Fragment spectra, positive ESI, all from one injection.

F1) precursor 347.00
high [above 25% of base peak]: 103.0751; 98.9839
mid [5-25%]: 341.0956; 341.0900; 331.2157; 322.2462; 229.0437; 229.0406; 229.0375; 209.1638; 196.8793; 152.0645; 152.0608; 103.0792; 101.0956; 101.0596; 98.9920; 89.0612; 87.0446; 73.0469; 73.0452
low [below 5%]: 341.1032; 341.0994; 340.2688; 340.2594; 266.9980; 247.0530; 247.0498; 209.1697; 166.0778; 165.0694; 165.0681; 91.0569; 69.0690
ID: Small ions: 103.0751 C5H11O2+, 101.0596 C5H9O2+. No confident formula. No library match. RT = 10.7 min

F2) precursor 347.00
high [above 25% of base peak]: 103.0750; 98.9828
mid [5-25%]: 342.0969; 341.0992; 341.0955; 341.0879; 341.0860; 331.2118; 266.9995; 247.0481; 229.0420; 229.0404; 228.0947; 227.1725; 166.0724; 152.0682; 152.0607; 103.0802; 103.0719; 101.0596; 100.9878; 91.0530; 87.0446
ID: Small ions: 103.0750 C5H11O2+, 101.0596 C5H9O2+, 87.0446 C4H7O2+. No confident formula. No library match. RT = 10.8 min

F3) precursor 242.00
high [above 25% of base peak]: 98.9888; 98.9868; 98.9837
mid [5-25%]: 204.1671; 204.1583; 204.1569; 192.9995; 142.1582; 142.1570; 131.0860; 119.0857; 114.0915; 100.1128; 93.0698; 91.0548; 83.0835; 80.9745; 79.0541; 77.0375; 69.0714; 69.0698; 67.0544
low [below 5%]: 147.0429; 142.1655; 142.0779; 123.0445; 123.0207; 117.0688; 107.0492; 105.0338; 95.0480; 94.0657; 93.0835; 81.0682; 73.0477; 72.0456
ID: No confident formula. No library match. RT = 10.7 min

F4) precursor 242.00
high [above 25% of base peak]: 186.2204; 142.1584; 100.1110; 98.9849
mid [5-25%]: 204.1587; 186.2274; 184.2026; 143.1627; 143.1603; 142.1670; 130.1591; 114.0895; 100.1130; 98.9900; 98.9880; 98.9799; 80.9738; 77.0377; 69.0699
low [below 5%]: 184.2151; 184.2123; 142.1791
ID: No confident formula. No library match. RT = 10.7 min

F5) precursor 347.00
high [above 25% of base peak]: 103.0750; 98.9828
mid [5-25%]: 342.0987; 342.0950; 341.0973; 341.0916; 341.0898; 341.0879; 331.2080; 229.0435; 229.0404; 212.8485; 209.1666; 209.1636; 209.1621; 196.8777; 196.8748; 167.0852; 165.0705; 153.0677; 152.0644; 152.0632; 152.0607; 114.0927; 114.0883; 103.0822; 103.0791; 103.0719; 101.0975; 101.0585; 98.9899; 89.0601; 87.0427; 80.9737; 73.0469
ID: Small ions: 103.0750 C5H11O2+, 89.0601 C4H9O2+. No confident formula. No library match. RT = 10.7 min

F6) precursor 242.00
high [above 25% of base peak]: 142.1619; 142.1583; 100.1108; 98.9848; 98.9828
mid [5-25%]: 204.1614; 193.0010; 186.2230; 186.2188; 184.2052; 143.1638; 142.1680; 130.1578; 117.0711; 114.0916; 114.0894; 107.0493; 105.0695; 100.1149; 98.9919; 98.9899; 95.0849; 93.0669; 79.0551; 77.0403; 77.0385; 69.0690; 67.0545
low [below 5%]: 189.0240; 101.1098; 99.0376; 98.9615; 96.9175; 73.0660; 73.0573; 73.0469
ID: No confident formula. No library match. RT = 10.7 min

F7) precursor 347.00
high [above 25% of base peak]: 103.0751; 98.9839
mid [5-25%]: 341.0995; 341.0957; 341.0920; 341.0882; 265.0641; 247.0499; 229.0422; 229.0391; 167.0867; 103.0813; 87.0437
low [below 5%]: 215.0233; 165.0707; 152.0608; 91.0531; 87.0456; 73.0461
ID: Small ions: 103.0751 C5H11O2+, 87.0437 C4H7O2+. No confident formula. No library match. RT = 10.8 min

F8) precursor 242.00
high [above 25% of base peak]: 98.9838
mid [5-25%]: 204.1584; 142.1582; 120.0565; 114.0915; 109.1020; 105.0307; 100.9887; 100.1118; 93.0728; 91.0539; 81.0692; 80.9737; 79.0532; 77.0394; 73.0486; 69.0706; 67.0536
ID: No confident formula. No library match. RT = 10.7 min

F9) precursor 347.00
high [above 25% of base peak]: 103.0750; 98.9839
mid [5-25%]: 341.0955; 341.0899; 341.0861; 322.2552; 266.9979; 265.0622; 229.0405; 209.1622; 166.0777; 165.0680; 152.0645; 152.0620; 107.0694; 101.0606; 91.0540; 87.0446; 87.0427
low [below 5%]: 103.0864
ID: Small ions: 103.0750 C5H11O2+, 91.0540 C7H7+, 87.0446 C4H7O2+. No confident formula. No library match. RT = 10.7 min

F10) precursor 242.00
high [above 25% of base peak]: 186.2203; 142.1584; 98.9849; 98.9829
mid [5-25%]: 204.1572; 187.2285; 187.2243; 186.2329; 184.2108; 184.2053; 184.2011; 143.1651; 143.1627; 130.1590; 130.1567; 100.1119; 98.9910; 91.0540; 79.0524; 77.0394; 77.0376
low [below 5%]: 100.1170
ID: No confident formula. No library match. RT = 10.7 min

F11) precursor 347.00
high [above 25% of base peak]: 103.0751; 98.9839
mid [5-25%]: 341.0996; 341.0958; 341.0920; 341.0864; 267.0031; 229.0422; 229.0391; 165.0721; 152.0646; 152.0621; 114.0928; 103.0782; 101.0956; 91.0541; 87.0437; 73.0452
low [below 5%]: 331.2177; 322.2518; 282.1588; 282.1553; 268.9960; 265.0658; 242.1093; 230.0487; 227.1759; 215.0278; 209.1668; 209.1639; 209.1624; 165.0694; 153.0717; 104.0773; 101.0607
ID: Small ions: 103.0751 C5H11O2+, 91.0541 C7H7+, 87.0437 C4H7O2+. No confident formula. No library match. RT = 10.8 min

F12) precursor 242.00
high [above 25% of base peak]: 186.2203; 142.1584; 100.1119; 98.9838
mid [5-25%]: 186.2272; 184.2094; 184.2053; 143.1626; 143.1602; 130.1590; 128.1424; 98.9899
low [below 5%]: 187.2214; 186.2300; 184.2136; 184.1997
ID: No confident formula. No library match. RT = 10.8 min

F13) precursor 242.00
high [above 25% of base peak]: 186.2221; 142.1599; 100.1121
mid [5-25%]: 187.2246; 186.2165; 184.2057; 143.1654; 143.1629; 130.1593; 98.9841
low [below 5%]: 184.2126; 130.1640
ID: No confident formula. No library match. RT = 10.8 min

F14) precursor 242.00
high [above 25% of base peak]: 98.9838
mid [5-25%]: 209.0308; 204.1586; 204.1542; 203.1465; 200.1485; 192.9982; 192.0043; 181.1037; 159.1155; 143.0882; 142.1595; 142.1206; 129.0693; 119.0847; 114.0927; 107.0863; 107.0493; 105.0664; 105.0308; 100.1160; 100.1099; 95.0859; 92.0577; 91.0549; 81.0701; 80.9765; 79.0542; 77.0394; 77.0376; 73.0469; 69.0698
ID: No confident formula. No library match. RT = 10.7 min

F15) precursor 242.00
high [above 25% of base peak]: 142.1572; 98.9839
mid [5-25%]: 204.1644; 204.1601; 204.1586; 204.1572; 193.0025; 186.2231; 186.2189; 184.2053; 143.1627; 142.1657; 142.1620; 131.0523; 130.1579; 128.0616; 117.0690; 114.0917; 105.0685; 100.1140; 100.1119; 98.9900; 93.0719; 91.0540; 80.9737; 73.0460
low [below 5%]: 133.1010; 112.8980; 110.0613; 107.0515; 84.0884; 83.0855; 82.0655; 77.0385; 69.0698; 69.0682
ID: No confident formula. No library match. RT = 10.7 min

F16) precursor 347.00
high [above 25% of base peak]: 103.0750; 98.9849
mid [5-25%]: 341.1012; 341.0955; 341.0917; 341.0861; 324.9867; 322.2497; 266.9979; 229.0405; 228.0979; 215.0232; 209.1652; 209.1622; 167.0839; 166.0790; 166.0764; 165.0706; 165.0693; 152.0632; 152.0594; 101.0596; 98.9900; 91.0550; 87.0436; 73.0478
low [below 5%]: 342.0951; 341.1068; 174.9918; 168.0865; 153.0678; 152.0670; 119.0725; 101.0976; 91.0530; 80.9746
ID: Small ions: 103.0750 C5H11O2+, 101.0596 C5H9O2+, 87.0436 C4H7O2+. No confident formula. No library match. RT = 10.7 min

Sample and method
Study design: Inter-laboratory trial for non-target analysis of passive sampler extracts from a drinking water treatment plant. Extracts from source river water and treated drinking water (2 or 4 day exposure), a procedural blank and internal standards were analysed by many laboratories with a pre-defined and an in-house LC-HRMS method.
Run type: blank
Method: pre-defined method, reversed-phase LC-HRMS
